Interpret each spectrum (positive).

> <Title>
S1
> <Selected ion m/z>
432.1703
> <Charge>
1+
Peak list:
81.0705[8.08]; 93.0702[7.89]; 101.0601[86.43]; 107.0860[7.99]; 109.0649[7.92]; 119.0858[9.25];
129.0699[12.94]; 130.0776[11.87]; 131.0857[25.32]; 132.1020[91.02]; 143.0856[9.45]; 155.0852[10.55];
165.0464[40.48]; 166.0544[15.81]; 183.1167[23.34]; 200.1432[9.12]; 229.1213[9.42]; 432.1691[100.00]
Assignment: Small ions: 155.0852 C12H11+, 143.0856 C11H11+, 132.1020 C6H14NO2+, 131.0857 C10H11+, 129.0699 C10H9+, 119.0858 C9H11+, 109.0649 C7H9O+, 107.0860 C8H11+, 101.0601 C5H9O2+, 93.0702 C7H9+, 81.0705 C6H9+. It comes off at 480 s.

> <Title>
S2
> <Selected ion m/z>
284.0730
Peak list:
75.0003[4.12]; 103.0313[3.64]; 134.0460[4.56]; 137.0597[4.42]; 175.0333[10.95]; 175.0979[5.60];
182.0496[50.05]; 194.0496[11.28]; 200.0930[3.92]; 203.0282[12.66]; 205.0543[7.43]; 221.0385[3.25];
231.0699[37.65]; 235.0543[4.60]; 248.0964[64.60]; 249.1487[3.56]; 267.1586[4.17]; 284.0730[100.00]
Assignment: C11H15ClN5S+; most likely C11H14ClN5S as [M+H]+. No structure assigned. It comes off at 460 s.
Annotated peaks: 103.0313 C5H8Cl+; 134.0460 C5H4N5+; 175.0333 C9H7N2S+; 175.0979 C9H11N4+; 182.0496 C6H8N5S+; 194.0496 C7H8N5S+ loss of C4H7Cl; 200.0930 C10H10N5+ loss of CH5ClS; 203.0282 C7H10ClN3S+•; 205.0543 C9H9N4S+ loss of C2H6ClN; 248.0964 C11H14N5S+ loss of HCl; 284.0730 C11H15ClN5S+ (precursor)

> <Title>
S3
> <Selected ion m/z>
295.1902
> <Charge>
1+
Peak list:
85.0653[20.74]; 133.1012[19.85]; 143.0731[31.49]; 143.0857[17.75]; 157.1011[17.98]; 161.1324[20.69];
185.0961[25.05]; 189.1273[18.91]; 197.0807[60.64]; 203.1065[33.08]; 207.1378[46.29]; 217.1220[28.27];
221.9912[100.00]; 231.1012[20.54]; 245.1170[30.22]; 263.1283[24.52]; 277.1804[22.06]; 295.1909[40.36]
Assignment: The ion is C17H27O4+. It comes off at 478 s.
Annotated peaks: 85.0653 C5H9O+; 143.0857 C11H11+; 161.1324 C12H17+; 189.1273 C13H17O+; 197.0807 C10H13O4+ loss of C7H14; 207.1378 C13H19O2+ loss of C4H8O2; 217.1220 C14H17O2+ loss of C3H10O2; 277.1804 C17H25O3+ loss of H2O; 295.1909 C17H27O4+ (precursor)

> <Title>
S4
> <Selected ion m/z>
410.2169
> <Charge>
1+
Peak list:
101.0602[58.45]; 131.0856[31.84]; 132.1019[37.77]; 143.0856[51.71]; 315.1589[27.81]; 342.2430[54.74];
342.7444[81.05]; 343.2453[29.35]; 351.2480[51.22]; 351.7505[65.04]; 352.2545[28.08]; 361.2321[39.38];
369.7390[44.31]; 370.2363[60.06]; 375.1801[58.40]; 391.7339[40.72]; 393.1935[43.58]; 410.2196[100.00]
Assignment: The ion is C21H32NO7+. It comes off at 473 s.
Annotated peaks: 101.0602 C5H9O2+; 131.0856 C10H11+; 143.0856 C11H11+; 315.1589 C19H23O4+ loss of C2H9NO3; 375.1801 C21H27O6+ loss of H2O + NH3; 410.2196 C21H32NO7+ (precursor)

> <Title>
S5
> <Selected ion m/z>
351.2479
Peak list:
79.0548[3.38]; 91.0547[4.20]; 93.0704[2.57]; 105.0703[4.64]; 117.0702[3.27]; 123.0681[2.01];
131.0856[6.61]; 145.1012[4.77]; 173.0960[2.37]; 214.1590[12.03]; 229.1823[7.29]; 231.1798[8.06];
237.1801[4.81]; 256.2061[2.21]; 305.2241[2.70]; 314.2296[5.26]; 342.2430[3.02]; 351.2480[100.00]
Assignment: Small ions: 131.0856 C10H11+, 117.0702 C9H9+, 105.0703 C8H9+, 93.0704 C7H9+, 91.0547 C7H7+, 79.0548 C6H7+. It comes off at 484 s.

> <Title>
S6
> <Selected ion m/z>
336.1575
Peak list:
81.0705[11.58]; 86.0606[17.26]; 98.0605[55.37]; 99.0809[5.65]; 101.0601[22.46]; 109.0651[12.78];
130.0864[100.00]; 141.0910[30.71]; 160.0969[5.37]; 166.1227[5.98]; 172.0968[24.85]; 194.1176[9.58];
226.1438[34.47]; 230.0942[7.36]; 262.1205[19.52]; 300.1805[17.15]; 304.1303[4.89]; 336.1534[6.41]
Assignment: Candidate ion formulas, none certain: C14H27NO6P+ (score 0.43, explains 92%). Neutral losses: HCl to 300.1805. Small ions: 166.1227 C10H16NO+, 160.0969 C7H14NO3+, 141.0910 C8H13O2+, 130.0864 C6H12NO2+, 109.0651 C7H9O+, 101.0601 C5H9O2+, 99.0809 C6H11O+, 98.0605 C5H8NO+, 86.0606 C4H8NO+, 81.0705 C6H9+. It comes off at 458 s.

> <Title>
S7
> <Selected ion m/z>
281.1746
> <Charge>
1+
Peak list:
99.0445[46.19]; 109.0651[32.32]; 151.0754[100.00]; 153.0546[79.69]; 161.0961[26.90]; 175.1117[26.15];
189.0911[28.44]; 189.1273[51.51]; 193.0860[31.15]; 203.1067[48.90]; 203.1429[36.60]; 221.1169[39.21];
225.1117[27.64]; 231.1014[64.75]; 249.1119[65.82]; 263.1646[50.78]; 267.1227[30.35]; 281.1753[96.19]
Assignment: C16H25O4+; most likely C16H24O4 as [M+H]+. No structure assigned. It comes off at 474 s.
Annotated peaks: 99.0445 C5H7O2+; 109.0651 C7H9O+; 151.0754 C9H11O2+; 153.0546 C8H9O3+; 161.0961 C11H13O+; 175.1117 C12H15O+; 189.1273 C13H17O+ loss of C3H8O3; 193.0860 C11H13O3+ loss of C5H12O; 203.1067 C13H15O2+ loss of C3H10O2; 203.1429 C14H19O+ loss of C2H6O3; 221.1169 C13H17O3+ loss of C3H8O; 225.1117 C12H17O4+ loss of C4H8; 263.1646 C16H23O3+ loss of H2O; 281.1753 C16H25O4+ (precursor)

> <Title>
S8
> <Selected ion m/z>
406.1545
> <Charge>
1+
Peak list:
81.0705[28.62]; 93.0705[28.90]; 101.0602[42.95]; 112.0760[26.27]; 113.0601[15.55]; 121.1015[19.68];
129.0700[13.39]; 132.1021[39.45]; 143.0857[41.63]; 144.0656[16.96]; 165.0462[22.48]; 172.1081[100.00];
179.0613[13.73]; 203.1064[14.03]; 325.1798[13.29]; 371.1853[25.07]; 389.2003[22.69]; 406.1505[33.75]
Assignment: Candidate ion formulas, none certain: C18H24N5O4S+ (score 0.12, explains 83%). Small ions: 172.1081 C7H14N3O2+, 144.0656 C6H10NO3+, 143.0857 C11H11+, 132.1021 C6H14NO2+, 129.0700 C10H9+, 121.1015 C9H13+, 113.0601 C6H9O2+, 112.0760 C6H10NO+, 101.0602 C5H9O2+, 93.0705 C7H9+, 81.0705 C6H9+. It comes off at 476 s.

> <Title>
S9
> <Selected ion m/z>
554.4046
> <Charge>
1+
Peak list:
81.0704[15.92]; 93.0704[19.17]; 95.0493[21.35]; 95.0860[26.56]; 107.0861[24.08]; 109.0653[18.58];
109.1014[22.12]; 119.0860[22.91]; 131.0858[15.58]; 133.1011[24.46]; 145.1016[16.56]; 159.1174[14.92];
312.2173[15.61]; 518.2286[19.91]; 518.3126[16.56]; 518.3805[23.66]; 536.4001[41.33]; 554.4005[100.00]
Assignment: Small ions: 159.1174 C12H15+, 131.0858 C10H11+, 119.0860 C9H11+, 109.1014 C8H13+, 109.0653 C7H9O+, 107.0861 C8H11+, 95.0860 C7H11+, 95.0493 C6H7O+, 93.0704 C7H9+, 81.0704 C6H9+. It comes off at 470 s.

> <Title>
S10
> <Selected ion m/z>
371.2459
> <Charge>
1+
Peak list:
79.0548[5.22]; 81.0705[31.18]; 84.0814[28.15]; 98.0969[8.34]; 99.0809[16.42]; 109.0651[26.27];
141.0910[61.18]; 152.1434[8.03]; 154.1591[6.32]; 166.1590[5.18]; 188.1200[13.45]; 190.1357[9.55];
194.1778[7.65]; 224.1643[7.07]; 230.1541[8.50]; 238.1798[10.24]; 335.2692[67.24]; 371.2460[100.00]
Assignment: Neutral losses: HCl to 335.2692. Small ions: 166.1590 C11H20N+, 154.1591 C10H20N+, 152.1434 C10H18N+, 141.0910 C8H13O2+, 109.0651 C7H9O+, 99.0809 C6H11O+, 98.0969 C6H12N+, 84.0814 C5H10N+, 81.0705 C6H9+, 79.0548 C6H7+. It comes off at 456 s.

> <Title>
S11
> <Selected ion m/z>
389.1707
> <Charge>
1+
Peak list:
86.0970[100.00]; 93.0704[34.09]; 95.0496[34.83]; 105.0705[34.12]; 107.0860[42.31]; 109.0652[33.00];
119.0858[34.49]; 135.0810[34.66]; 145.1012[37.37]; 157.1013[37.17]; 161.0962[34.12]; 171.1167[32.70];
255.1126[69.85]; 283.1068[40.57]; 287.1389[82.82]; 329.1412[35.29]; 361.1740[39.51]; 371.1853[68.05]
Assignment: C20H25N2O6+; most likely C20H24N2O6 as [M+H]+. No structure assigned. This scan alone may not settle the call. It comes off at 464 s.
Annotated peaks: 86.0970 C5H12N+; 93.0704 C7H9+; 95.0496 C6H7O+; 105.0705 C8H9+; 107.0860 C8H11+; 109.0652 C7H9O+; 119.0858 C9H11+; 135.0810 C9H11O+; 161.0962 C11H13O+; 171.1167 C13H15+; 255.1126 C15H15N2O2+; 287.1389 C16H19N2O3+

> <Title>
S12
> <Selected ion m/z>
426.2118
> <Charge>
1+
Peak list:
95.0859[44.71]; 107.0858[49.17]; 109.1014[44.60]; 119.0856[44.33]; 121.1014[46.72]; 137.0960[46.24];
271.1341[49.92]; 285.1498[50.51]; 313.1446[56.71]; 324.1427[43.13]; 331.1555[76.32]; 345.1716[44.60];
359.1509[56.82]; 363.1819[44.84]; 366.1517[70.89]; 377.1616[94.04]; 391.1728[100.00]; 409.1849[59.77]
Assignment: C21H32NO8+; most likely C21H28O8 as [M+NH4]+. No structure assigned. It comes off at 468 s.
Annotated peaks: 95.0859 C7H11+; 107.0858 C8H11+; 109.1014 C8H13+; 119.0856 C9H11+; 121.1014 C9H13+; 137.0960 C9H13O+; 285.1498 C18H21O3+; 313.1446 C19H21O4+; 331.1555 C19H23O5+ loss of C2H9NO3; 345.1716 C20H25O5+ loss of CH7NO3; 359.1509 C20H23O6+ loss of CH9NO2; 363.1819 C20H27O6+ loss of CH5NO2; 377.1616 C20H25O7+ loss of CH7NO; 409.1849 C21H29O8+ loss of NH3

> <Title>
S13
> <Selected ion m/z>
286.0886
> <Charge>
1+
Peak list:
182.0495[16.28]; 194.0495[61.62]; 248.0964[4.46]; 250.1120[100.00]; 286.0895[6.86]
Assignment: C11H17ClN5S+; most likely C11H16ClN5S as [M+H]+. No structure assigned. It comes off at 460 s.
Annotated peaks: 182.0495 C6H8N5S+; 194.0495 C7H8N5S+ loss of C4H9Cl; 250.1120 C11H16N5S+ loss of HCl; 286.0895 C11H17ClN5S+ (precursor)

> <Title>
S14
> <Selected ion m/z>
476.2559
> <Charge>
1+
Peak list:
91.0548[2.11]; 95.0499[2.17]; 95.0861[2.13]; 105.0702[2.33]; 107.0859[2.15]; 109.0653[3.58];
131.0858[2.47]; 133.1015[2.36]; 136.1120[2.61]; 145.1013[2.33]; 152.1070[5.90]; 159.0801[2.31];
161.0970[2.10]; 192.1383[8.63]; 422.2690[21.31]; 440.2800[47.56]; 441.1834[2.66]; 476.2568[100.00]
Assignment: Neutral losses: HCl to 440.2800. Small ions: 152.1070 C9H14NO+, 136.1120 C9H14N+, 131.0858 C10H11+, 109.0653 C7H9O+. It comes off at 459 s.

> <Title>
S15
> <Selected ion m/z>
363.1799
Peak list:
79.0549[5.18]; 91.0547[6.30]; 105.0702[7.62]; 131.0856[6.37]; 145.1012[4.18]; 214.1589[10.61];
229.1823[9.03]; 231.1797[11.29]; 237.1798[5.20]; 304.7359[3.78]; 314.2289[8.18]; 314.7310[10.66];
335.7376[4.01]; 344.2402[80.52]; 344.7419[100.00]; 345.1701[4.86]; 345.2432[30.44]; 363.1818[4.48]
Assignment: C20H27O6+; most likely C20H26O6 as [M+H]+. No structure assigned. Much of the strong signal is not assigned to this ion. It comes off at 464 s.

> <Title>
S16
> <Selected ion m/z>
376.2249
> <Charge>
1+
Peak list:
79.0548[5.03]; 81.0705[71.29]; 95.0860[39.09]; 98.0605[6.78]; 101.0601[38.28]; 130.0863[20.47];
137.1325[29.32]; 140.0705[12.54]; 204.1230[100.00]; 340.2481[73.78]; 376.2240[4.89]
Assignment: Neutral losses: HCl to 340.2481. Small ions: 140.0705 C7H10NO2+, 137.1325 C10H17+, 130.0863 C6H12NO2+, 101.0601 C5H9O2+, 98.0605 C5H8NO+, 95.0860 C7H11+, 81.0705 C6H9+, 79.0548 C6H7+. It comes off at 472 s.

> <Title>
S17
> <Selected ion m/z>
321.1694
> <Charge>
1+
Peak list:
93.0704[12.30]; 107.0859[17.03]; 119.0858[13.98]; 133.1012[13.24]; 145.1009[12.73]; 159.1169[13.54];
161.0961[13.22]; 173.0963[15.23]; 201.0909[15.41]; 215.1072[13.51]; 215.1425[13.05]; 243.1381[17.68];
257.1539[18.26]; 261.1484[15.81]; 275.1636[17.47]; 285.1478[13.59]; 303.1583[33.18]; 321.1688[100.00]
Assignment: C18H25O5+; most likely C18H24O5 as [M+H]+. No structure assigned. It comes off at 457 s.
Annotated peaks: 93.0704 C7H9+; 107.0859 C8H11+; 119.0858 C9H11+; 159.1169 C12H15+; 161.0961 C11H13O+; 173.0963 C12H13O+; 201.0909 C13H13O2+; 215.1072 C14H15O2+; 215.1425 C15H19O+; 243.1381 C16H19O2+ loss of C2H6O3; 257.1539 C17H21O2+ loss of CH2O2 + H2O; 261.1484 C16H21O3+ loss of C2H4O2; 275.1636 C17H23O3+ loss of CH2O2; 321.1688 C18H25O5+ (precursor)

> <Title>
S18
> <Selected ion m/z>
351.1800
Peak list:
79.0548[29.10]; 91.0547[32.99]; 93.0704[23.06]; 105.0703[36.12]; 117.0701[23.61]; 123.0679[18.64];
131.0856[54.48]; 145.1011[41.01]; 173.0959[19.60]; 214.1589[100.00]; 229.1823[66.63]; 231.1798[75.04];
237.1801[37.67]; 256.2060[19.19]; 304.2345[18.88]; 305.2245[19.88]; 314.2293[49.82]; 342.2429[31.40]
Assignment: The ion is C19H27O6+. This scan alone may not settle the call. It comes off at 486 s.

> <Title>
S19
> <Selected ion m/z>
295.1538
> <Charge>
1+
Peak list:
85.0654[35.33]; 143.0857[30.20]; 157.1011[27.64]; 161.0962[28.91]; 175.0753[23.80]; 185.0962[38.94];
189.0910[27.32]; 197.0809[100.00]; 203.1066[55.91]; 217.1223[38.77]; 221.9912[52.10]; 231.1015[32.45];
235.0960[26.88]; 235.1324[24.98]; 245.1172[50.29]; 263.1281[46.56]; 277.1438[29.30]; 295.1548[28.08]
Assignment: C16H23O5+; most likely C16H22O5 as [M+H]+. No structure assigned. It comes off at 479 s.
Possible structures for C16H22O5 [M+H]+ (probability): COC1=C(OC)C(=O)C(CC=C(C)CCCO)=C(C)C1=O 0.21; something else 0.79
Annotated peaks: 85.0654 C5H9O+; 143.0857 C11H11+; 161.0962 C11H13O+; 175.0753 C11H11O2+; 185.0962 C13H13O+; 189.0910 C12H13O2+; 197.0809 C10H13O4+ loss of C6H10O; 203.1066 C13H15O2+ loss of C3H8O3; 217.1223 C14H17O2+ loss of C2H6O3; 231.1015 C14H15O3+ loss of C2H8O2; 235.0960 C13H15O4+ loss of C3H8O; 235.1324 C14H19O3+ loss of C2H4O2; 245.1172 C15H17O3+ loss of CH6O2; 263.1281 C15H19O4+ loss of CH4O; 277.1438 C16H21O4+ loss of H2O; 295.1548 C16H23O5+ (precursor)

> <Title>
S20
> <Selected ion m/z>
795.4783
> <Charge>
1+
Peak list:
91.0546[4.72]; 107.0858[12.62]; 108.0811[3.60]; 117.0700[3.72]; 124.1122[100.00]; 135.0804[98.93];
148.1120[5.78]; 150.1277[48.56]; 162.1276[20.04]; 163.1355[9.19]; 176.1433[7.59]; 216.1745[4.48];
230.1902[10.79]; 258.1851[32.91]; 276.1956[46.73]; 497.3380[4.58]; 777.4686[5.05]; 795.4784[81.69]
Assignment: Small ions: 162.1276 C11H16N+, 150.1277 C10H16N+, 148.1120 C10H14N+, 135.0804 C9H11O+, 124.1122 C8H14N+, 107.0858 C8H11+. It comes off at 475 s.

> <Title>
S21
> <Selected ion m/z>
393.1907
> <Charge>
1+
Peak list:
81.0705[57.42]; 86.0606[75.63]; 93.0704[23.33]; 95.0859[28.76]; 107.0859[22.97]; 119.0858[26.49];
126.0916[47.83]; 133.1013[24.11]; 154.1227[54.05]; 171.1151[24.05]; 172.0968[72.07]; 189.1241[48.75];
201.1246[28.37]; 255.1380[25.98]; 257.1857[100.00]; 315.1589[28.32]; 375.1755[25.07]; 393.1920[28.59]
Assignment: Ion formula probably C21H29O7+. It comes off at 480 s.
Annotated peaks: 81.0705 C6H9+; 93.0704 C7H9+; 95.0859 C7H11+; 107.0859 C8H11+; 119.0858 C9H11+; 255.1380 C17H19O2+; 315.1589 C19H23O4+ loss of C2H6O3; 393.1920 C21H29O7+ (precursor)

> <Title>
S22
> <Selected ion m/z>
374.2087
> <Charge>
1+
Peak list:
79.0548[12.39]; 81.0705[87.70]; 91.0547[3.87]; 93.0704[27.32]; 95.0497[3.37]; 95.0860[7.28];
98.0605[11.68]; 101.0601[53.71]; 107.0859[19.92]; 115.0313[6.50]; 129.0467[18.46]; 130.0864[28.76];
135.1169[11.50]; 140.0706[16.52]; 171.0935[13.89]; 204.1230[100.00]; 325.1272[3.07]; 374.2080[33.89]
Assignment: Candidate ion formulas, none certain: C18H33NO5P+ (score 0.16, explains 98%). Small ions: 140.0706 C7H10NO2+, 135.1169 C10H15+, 130.0864 C6H12NO2+, 107.0859 C8H11+, 101.0601 C5H9O2+, 98.0605 C5H8NO+, 95.0860 C7H11+, 93.0704 C7H9+, 81.0705 C6H9+, 79.0548 C6H7+. It comes off at 457 s.

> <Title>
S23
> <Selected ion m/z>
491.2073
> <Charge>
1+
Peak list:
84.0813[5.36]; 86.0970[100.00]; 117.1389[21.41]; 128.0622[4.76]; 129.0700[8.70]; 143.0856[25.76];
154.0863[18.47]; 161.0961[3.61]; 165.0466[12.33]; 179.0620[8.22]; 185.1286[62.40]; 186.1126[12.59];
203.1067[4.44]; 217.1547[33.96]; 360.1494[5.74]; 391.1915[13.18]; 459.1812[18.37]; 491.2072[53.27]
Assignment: Ion formula probably C23H37Cl2N2O5+. It comes off at 459 s.
Annotated peaks: 84.0813 C5H10N+; 86.0970 C5H12N+; 117.1389 C6H17N2+; 129.0700 C10H9+; 143.0856 C11H11+; 154.0863 C8H12NO2+; 165.0466 C10H10Cl+; 179.0620 C11H12Cl+; 185.1286 C9H17N2O2+; 186.1126 C9H16NO3+; 203.1067 C13H15O2+; 217.1547 C10H21N2O3+; 360.1494 C18H28Cl2NO2+; 391.1915 C19H33Cl2N2O2+; 459.1812 C22H33Cl2N2O4+ loss of CH4O; 491.2072 C23H37Cl2N2O5+ (precursor)

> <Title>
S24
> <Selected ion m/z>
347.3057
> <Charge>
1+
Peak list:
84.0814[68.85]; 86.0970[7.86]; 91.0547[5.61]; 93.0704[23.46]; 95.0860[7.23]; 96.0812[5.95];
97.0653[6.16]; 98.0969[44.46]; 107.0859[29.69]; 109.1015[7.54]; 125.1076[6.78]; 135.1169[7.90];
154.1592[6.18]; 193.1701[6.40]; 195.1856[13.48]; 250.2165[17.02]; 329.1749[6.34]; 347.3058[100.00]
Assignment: Candidate ion formulas, none certain: C22H39N2O+ (score 0.71, explains 96%). Top candidate: [M+H]+ of C22H38N2O. Under C22H39N2O+: fragment formulas: 250.2165 C16H28NO+, 195.1856 C12H23N2+, 193.1701 C12H21N2+, 154.1592 C10H20N+, 135.1169 C10H15+, 125.1076 C7H13N2+, 109.1015 C8H13+, 107.0859 C8H11+, 98.0969 C6H12N+, 97.0653 C6H9O+, 96.0812 C6H10N+, 95.0860 C7H11+, 93.0704 C7H9+, 91.0547 C7H7+, 86.0970 C5H12N+, 84.0814 C5H10N+. It comes off at 460 s.

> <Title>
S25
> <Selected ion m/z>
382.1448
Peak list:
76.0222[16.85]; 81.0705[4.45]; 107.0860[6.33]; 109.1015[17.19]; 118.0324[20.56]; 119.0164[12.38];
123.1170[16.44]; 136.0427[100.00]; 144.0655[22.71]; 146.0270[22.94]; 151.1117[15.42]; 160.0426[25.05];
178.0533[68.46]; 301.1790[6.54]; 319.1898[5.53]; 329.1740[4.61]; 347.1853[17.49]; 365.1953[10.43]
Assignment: Small ions: 151.1117 C10H15O+, 144.0655 C6H10NO3+, 123.1170 C9H15+, 109.1015 C8H13+, 107.0860 C8H11+. It comes off at 484 s.

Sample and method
Source given for the study: environmental samples
Instrument: Q Exactive
Preparation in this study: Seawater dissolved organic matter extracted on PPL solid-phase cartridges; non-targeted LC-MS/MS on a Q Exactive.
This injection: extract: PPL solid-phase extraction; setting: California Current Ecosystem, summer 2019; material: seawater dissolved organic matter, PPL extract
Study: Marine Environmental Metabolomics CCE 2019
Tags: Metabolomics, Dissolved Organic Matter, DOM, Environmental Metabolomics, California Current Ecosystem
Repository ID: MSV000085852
